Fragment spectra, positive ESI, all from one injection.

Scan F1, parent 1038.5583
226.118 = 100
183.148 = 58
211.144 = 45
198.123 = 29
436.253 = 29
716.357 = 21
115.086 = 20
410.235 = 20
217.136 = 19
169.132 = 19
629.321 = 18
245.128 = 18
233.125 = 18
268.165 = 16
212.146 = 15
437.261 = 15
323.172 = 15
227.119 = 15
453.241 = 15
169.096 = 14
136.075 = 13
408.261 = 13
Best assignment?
Low-mass fragments fit 115.086 C5H11N2O+. Elutes at 5.0 min.

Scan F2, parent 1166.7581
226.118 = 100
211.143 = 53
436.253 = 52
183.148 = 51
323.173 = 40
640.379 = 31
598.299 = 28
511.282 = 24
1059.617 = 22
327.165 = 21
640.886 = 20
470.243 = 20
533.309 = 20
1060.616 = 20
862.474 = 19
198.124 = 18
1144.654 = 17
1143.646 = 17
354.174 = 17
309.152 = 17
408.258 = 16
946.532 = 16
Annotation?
Unknown. Elutes at 5.0 min.

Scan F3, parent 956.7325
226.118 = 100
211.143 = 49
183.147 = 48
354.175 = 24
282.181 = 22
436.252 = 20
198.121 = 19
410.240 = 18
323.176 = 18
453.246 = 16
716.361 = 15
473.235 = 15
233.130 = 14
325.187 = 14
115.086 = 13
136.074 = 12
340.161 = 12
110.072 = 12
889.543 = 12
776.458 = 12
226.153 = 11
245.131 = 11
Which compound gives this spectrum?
Low-mass fragments fit 115.086 C5H11N2O+. Elutes at 5.0 min.

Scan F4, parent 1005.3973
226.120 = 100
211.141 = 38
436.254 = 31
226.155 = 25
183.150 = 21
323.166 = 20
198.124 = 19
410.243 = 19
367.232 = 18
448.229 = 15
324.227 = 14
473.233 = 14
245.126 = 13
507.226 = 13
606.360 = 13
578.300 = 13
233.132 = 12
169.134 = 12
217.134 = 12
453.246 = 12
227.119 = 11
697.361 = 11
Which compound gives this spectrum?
Low-mass fragments fit 169.134 C9H17N2O+. Elutes at 5.1 min.

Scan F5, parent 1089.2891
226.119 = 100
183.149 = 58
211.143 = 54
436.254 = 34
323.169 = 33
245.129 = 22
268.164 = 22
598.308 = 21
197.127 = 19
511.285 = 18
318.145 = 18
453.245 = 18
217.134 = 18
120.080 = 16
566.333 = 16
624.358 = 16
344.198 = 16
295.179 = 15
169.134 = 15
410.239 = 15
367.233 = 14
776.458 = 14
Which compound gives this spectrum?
Low-mass fragments fit 169.134 C9H17N2O+. Elutes at 5.1 min.

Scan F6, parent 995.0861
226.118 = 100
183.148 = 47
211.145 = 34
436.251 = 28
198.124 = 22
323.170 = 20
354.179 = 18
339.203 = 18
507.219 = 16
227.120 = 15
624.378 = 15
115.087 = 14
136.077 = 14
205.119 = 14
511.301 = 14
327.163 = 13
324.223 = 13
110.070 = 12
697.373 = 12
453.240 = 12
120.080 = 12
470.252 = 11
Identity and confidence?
Low-mass fragments fit 120.080 C8H10N+, 115.087 C5H11N2O+. Elutes at 5.1 min.

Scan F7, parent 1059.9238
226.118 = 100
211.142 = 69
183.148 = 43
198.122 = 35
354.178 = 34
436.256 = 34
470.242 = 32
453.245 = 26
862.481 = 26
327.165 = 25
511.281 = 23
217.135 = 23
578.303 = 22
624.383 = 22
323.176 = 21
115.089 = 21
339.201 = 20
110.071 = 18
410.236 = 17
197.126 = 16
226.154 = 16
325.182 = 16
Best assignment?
Low-mass fragments fit 110.071 C5H8N3+. Commonly read as 110.071 (histidine immonium), though other structures fit. Elutes at 5.1 min.

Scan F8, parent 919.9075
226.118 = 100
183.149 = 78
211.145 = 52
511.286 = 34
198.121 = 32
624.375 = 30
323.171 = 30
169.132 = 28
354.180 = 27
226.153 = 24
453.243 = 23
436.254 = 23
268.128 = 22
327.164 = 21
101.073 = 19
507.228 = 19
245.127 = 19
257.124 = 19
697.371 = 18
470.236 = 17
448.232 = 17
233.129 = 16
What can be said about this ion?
Not annotated. Elutes at 5.2 min.

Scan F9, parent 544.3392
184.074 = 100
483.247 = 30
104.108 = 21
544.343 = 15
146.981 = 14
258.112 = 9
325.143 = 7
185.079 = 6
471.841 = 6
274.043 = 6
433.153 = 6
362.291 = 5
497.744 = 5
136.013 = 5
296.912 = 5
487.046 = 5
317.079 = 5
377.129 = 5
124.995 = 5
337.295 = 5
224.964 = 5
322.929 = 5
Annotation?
Ion C28H51NO7P+, likely [M+H]+ of C28H50NO7P; structure open. Likely class: Glycerophospholipids. Elutes at 6.3 min.
Fragment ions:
184.074: C5H15NO4P+
258.112: C15H16NO3+
317.079: C13H18O7P+
544.343: precursor

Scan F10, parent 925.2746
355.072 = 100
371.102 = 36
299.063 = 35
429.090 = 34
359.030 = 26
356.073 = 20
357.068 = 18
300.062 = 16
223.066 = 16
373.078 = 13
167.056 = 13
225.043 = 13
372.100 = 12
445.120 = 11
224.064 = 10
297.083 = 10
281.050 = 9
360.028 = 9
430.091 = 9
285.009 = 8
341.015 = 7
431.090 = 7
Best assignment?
Likely siloxane background ion. Elutes at 10.8 min.

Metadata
Organism: Homo sapiens
Instrument: maXis
Clinical group: healthy
Extract: methanol-water (4:1)
Method: positive ESI, C18 RP-UPLC, maXis Impact, 5 uL injection
Material: breast milk
Repository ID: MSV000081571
